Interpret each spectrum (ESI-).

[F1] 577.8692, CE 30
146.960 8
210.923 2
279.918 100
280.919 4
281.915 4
Reads as inorganic or metal-containing ion. Estimated probability 0.80. It comes off at 46 s.

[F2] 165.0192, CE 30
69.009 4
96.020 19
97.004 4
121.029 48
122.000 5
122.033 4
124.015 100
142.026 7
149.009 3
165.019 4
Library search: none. Formula: undetermined. Losses from the precursor: CO2 to 121.029. Fragments with one fitting formula: 96.020 C3H2N3O-. It comes off at 47 s.

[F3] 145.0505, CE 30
57.976 3
59.014 11 C2H3O2- (loss of C4H6O2)
61.018 5
61.988 18
70.030 4
74.025 31
77.965 7
81.035 6 C5H5O- (loss of CH2O2 + H2O)
83.014 2
83.050 97 C5H7O- (loss of CH2O3)
84.045 11
84.054 5
84.951 3
85.029 4
87.009 7 C3H3O3- (loss of C3H6O)
98.025 9
99.045 8 C5H7O2- (loss of CH2O2)
99.081 2
100.048 3
101.025 4
101.061 100 C5H9O2- (loss of CO2)
102.064 8
104.035 4
116.035 7
125.060 2
127.040 3
143.108 19
145.051 54 C6H9O4- (precursor)
Tentative composition C6H9O4-. A better scan would help confirm this. Estimated probability 0.89. It comes off at 47 s.

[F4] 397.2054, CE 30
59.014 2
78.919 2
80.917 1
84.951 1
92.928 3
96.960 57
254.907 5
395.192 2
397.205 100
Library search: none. Ranked ion formulas (unconfirmed): C21H33O5S- 0.12. It comes off at 48 s.

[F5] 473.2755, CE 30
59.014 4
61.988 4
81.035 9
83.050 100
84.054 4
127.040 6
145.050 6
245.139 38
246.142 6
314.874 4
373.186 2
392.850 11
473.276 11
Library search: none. Ranked ion formulas (unconfirmed): C24H41O9- 0.85. If right, neutral C24H42O9, [M-H]-. Assuming C24H41O9-: fragment formulas: 245.139 C12H21O5-, 145.050 C6H9O4-, 127.040 C6H7O3-, 83.050 C5H7O-, 81.035 C5H5O-, 59.014 C2H3O2-. It comes off at 54 s.

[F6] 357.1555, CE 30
59.014 56 C2H3O2-
61.988 100
71.014 19 C3H3O2-
73.029 17 C3H5O2-
85.029 15 C4H5O2-
87.009 4
89.024 5 C3H5O3-
97.029 4 C5H5O2-
101.024 33 C4H5O3-
112.985 3
113.024 5 C5H5O3-
115.040 5 C5H7O3-
127.040 3
131.035 5 C5H7O4-
161.046 3
163.061 78 C6H11O5- (loss of C11H14O3)
164.064 5
176.929 14
194.940 26
232.924 14
254.907 3
258.932 6
274.972 9
276.943 18
296.954 5
297.134 55 C15H21O6- (loss of C2H4O2)
298.137 11
304.965 6
Composition C17H25O8-; not identified further. Estimated probability 0.99. It comes off at 64 s.

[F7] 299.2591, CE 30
59.014 100 C2H3O2-
60.017 3
82.954 4
174.992 10
217.003 40
218.007 4
232.924 5
239.060 6
297.153 4
297.244 8
299.259 41 C18H35O3- (precursor)
Tentative composition C18H35O3-. Estimated probability 0.62. The spectrum may be mixed. It comes off at 90 s.
Structure candidates for C18H36O3 [M-H]-, most likely first: 3-hydroxyoctadecanoate, CCCCCCCCCCCCCCCC(O)CC(=O)O: 0.32; something else: 0.68

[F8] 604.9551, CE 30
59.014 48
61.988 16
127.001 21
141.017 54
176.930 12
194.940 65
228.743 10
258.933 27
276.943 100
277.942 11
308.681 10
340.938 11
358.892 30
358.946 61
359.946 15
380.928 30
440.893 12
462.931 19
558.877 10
Reads as inorganic or metal-containing ion. Estimated probability 0.65. It comes off at 118 s.

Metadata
Species: Homo sapiens
Acquired on: Thermo Q Exactive Orbitrap
This injection: treatment: ayahuasca; material: blood serum; clinical group: treatment-resistant depression; sample source: Blood serum; chromatography: Reversed phase; ACQUITY UPLC BEH C18 (50 x 2.1 mm, 1.7 µm)
Data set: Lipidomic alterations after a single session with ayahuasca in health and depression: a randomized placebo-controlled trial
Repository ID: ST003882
